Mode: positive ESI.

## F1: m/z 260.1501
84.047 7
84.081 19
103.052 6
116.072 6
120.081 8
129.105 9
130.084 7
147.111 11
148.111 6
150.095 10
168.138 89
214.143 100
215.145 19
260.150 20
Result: C12H22NO5+; most likely C12H21NO5 as [M+H]+. No structure assigned. Likely class: Carboxylic acids and derivatives. Retention 2.9 min.
Peak formulas, by exact mass: 84.081 C5H10N+; 120.081 C8H10N+; 168.138 C10H18NO+ (C2H4O4 lost); 214.143 C11H20NO3+ (CH2O2 lost); 260.150 precursor

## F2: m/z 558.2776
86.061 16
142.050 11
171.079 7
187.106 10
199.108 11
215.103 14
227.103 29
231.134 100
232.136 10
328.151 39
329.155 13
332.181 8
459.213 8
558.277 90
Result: Fragments with one fitting formula: 142.050 C6H8NO3+, 86.061 C4H8NO+. Formula: undetermined. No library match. Retention 2.9 min.

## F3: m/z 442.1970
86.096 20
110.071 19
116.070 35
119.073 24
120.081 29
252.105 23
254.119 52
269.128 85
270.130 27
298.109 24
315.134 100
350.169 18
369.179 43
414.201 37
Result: C23H28N3O6+; most likely C23H27N3O6 as [M+H]+. No structure assigned. A better scan would help confirm this. Retention 3.4 min.
Structure candidates for C23H27N3O6 [M+H]+, most likely first: CC(C)C1NC(=O)C(N)Cc2ccc(O)c(c2)Oc2ccc(cc2)CC(C(=O)O)NC1=O (in silico), p=15%; none of these, p=85%
Peak formulas, by exact mass: 86.096 C5H12N+; 110.071 C5H8N3+; 116.070 C5H10NO2+; 119.073 C8H9N+•; 120.081 C8H10N+; 269.128 C16H17N2O2+; 315.134 C17H19N2O4+

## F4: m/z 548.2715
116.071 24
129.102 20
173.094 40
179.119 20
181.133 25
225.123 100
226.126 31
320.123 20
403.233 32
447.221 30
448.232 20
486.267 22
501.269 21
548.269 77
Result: Fragments with one fitting formula: 129.102 C6H13N2O+, 116.071 C5H10NO2+. Formula: undetermined. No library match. Retention 3.4 min.

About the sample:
Source: Acinonyx jubatus
Acquired on: maXis
Sample metadata: health: healthy; material: feces; method: C18 positive ESI maXis; treatment: original diet (Special Beef)
Data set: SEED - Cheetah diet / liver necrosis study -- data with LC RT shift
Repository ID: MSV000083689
